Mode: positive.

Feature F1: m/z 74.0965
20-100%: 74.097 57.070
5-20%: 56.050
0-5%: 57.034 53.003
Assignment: Ion formula C4H12N+; adduct and structure open. Likely class: Organonitrogen compounds. Estimated probability 1.00. Observed at 19.6 min. Energy setting: 53.

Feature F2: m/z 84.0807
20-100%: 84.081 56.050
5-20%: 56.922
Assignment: Ion formula C5H10N+; adduct and structure open. A better scan would help confirm this. Estimated probability 0.98. The spectrum may be mixed. Observed at 19.5 min. Energy setting: 53.

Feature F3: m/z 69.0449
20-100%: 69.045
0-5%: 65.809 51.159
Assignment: Ion formula C3H5N2+; adduct and structure open. Possibly formed in the source. Observed at 19.4 min. Energy setting: 53.

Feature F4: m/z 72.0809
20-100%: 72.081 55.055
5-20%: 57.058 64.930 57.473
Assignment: Ion formula C4H10N+; adduct and structure open. Possibly formed in the source. Estimated probability 1.00. Observed at 19.4 min. Energy setting: 53.

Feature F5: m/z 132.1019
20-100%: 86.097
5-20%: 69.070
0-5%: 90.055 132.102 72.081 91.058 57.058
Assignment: Tentatively Leucine, CC(C)CC(N)C(=O)O or a related isomer (C6H13NO2, [M+H]+). Likely class: Carboxylic acids and derivatives. Estimated probability 0.55. Observed at 19.4 min. Energy setting: 53.
Ranked candidates for C6H13NO2 [M+H]+: 27% Leucine, CC(C)CC(N)C(=O)O; 9% Isoleucine, CCC(C)C(N)C(=O)O; 64% other

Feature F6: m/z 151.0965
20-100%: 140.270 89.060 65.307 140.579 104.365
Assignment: Ion formula C6H15O4+; adduct and structure open. A better scan would help confirm this. Much of the strong signal is not assigned to this ion. Observed at 19.5 min. Energy setting: 53.

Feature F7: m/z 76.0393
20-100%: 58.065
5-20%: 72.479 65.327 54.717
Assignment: Ion formula C2H6NO2+; adduct and structure open. A better scan would help confirm this. Much of the strong signal is not assigned to this ion. Observed at 19.3 min. Energy setting: 53.

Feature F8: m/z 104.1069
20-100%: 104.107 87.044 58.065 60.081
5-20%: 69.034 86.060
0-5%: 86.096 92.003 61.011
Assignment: Fragment formulas: 86.096 C5H12N+, 60.081 C3H10N+, 58.065 C3H8N+. Ion formula C5H14NO+; adduct and structure open. The spectrum may be mixed. Observed at 19.5 min. Energy setting: 53.

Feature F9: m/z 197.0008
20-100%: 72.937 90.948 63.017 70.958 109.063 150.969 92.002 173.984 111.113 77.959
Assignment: Likely inorganic or metal-containing ion. Estimated probability 0.65. Observed at 19.4 min. Energy setting: 53.

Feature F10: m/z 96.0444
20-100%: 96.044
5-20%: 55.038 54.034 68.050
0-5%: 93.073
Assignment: Ion formula C5H6NO+; adduct and structure open. Possibly formed in the source. The spectrum may be mixed. Observed at 19.5 min. Energy setting: 53.

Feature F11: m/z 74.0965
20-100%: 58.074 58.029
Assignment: Best ion formula, uncertain: C4H12N+. Much of the strong signal is not assigned to this ion. Observed at 19.4 min. Energy setting: 53.

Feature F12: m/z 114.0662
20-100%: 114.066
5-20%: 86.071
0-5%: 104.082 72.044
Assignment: [M+H]+ of C4H7N3O, probably Creatinine, CN1CC(=O)NC1=N. Estimated probability 0.71. Observed at 19.5 min. Energy setting: 53.
Ranked candidates: 71% Creatinine, CN1CC(=O)NC1=N as [M+H]+; 5% Creatine, CN(CC(=O)O)C(=N)N as [M+H-H2O]+; 24% other

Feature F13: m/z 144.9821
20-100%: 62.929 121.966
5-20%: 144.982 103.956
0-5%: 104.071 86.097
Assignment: Likely inorganic or metal-containing ion. Estimated probability 0.80. Observed at 19.4 min. Energy setting: 53.

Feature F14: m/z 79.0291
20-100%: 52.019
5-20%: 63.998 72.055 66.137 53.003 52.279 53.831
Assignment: C4H3N2+; most likely C4H2N2 as [M+H]+. No structure assigned. Estimated probability 0.82. Observed at 19.3 min. Energy setting: 53.

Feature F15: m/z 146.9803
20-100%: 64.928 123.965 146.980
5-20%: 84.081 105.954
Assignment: Likely inorganic or metal-containing ion. Estimated probability 0.80. Observed at 19.3 min. Energy setting: 53.

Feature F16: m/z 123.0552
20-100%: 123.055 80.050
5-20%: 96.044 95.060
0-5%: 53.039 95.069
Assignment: [M+H]+ of C6H6N2O, probably Nicotinamide, NC(=O)c1cccnc1. Likely class: Pyridines and derivatives. Estimated probability 0.70. Observed at 19.5 min. Energy setting: 53.
Ranked candidates for C6H6N2O [M+H]+: 70% Nicotinamide, NC(=O)c1cccnc1; 4% Isonicotinamide, NC(=O)c1ccncc1; 26% other

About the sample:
Mass spectrometer: Thermo Q Exactive Orbitrap
Run type: pooled QC
Run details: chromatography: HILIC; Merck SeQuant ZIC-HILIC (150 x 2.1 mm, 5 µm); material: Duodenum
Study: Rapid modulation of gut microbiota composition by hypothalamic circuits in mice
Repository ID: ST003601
